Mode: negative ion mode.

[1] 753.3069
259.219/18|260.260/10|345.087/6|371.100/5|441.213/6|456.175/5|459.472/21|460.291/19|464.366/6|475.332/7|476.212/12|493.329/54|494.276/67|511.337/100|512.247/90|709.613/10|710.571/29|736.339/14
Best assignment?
Candidate ion formulas, none certain: C35H49N2O16- (score 0.11, explains 78%). RT = 66.4 min Collision energy 35.

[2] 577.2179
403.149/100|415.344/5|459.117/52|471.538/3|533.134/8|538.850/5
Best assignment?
Candidate ion formulas, none certain: C43H29O2- (score 0.12, explains 39%). RT = 67.1 min Collision energy 35.

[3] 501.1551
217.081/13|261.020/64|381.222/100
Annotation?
No confident match or formula. RT = 71.2 min Collision energy 35.

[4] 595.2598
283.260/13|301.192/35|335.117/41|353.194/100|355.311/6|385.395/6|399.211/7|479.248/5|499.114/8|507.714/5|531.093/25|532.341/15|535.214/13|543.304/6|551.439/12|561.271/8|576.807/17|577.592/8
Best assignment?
Candidate ion formulas, none certain: C31H39N4O6S- (score 0.09, explains 49%). RT = 71.9 min Collision energy 35.

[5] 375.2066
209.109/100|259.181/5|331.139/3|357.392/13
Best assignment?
Candidate ion formulas, none certain: C24H27N2O2- (score 0.28, explains 52%). RT = 71.9 min Collision energy 35.

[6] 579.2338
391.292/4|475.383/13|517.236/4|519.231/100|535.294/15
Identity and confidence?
Candidate ion formulas, none certain: C23H39N4O11S- (score 0.40, explains 55%). RT = 71.7 min Collision energy 35.

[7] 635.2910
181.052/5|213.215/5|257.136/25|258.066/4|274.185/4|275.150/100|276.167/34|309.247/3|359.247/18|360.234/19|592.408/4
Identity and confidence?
Candidate ion formulas, none certain: C34H43N4O6S- (score 0.09, explains 79%). RT = 67.7 min Collision energy 35.

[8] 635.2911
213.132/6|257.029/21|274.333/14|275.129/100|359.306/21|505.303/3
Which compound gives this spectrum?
Unassigned. RT = 69.6 min Collision energy 35.

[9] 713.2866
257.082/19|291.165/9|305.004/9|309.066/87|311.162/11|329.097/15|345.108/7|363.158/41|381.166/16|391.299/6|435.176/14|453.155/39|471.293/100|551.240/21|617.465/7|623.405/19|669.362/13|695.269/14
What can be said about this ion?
Candidate ion formulas, none certain: C43H41N2O8- (score 0.18, explains 74%). RT = 69.3 min Collision energy 35.

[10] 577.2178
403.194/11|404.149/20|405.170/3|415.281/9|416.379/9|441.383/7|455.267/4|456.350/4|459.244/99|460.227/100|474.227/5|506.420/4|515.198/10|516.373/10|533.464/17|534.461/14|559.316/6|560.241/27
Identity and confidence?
Candidate ion formulas, none certain: C31H33N2O9- (score 0.15, explains 44%). RT = 67.8 min Collision energy 35.

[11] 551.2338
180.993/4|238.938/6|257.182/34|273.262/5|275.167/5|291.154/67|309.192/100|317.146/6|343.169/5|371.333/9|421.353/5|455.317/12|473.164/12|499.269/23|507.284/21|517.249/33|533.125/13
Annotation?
Candidate ion formulas, none certain: C32H34F3N2OS- (score 0.43, explains 59%). RT = 70.7 min Collision energy 35.

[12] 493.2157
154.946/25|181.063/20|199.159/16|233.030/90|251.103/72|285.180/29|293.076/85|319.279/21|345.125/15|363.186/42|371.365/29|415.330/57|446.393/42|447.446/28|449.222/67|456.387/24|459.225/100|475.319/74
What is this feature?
Candidate ion formulas, none certain: C26H32F3N2O2S- (score 0.28, explains 43%). RT = 71.6 min Collision energy 35.

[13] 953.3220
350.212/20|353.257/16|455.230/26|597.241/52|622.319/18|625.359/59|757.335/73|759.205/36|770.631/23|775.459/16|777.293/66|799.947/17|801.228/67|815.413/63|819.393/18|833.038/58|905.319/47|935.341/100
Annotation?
Precursor loses CH4S to 905.319, C6H8O6 to 777.293. RT = 72.7 min Collision energy 35.

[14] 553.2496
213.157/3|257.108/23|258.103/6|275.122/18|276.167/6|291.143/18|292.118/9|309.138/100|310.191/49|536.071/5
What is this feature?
Candidate ion formulas, none certain: C29H37N4O5S- (score 0.09, explains 87%). RT = 69.5 min Collision energy 35.

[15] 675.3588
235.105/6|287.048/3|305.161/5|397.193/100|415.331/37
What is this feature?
Candidate ion formulas, none certain: C27H56N4O13P- (score 0.19, explains 85%). RT = 71.6 min Collision energy 35.

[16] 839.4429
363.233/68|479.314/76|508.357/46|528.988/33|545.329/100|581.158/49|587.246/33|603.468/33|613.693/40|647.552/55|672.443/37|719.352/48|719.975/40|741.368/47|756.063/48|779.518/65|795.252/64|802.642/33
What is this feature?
Tentative composition C43H67O16-. Some main peaks are unassigned, so the spectrum may be mixed. RT = 69.7 min Collision energy 35.

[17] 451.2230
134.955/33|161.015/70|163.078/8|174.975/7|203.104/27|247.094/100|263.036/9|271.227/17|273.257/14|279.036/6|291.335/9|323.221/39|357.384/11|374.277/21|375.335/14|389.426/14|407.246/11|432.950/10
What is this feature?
Tentative composition C26H31N2O5-. Some main peaks are unassigned, so the spectrum may be mixed. RT = 66.2 min Collision energy 35.

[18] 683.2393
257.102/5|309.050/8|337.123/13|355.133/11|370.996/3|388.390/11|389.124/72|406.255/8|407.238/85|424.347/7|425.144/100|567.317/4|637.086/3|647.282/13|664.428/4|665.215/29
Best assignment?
Candidate ion formulas, none certain: C33H39N4O10S- (score 0.10, explains 65%). RT = 67.9 min Collision energy 35.

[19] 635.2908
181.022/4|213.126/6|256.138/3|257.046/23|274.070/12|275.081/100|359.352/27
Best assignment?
Candidate ion formulas, none certain: C33H49O8P2- (score 0.62, explains 93%); C23H48N4O14P- (score 0.35, explains 93%). The first would be C33H50O8P2 as [M-H]-. Assuming C33H49O8P2-: fragments: 275.081 C8H21O6P2-, 257.046 C14H9O5-, 213.126 C8H22O4P-. RT = 67.6 min Collision energy 35.

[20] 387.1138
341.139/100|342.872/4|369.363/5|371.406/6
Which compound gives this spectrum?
Candidate ion formulas, none certain: C21H18F3N2S- (score 0.66, explains 43%). RT = 72.1 min Collision energy 35.

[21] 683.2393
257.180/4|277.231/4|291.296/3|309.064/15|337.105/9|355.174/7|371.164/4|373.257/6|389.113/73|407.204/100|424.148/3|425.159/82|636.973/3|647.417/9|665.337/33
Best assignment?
Candidate ion formulas, none certain: C33H39N4O10S- (score 0.12, explains 73%). RT = 67.9 min Collision energy 35.

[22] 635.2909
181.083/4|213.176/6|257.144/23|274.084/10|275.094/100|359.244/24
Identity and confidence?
Candidate ion formulas, none certain: C34H43N4O6S- (score 0.10, explains 92%). RT = 67.3 min Collision energy 35.

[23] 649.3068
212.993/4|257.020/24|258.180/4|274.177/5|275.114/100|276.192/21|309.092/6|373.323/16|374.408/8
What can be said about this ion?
Candidate ion formulas, none certain: C38H44F3N2O2S- (score 0.30, explains 90%). RT = 70.6 min Collision energy 35.

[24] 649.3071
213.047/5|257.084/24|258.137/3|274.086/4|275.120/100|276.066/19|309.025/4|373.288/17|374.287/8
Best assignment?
Candidate ion formulas, none certain: C24H50N4O14P- (score 0.16, explains 88%). RT = 70.5 min Collision energy 35.

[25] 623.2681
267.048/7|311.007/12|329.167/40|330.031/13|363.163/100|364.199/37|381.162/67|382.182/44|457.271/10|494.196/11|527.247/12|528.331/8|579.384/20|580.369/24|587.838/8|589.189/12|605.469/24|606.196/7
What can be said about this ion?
No annotation. RT = 67.8 min Collision energy 35.

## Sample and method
Listed for the study as a whole: Petroselinum crispum, blank sample
Acquired on: LTQ-FT (Thermo Fisher Scientific)
Sample: organism: Petroselinum crispum; treatment: cultivation shelf grown, 15N labeled; tissue: root; cultivar: Paramount
Project: LC-MS analysis of parsley
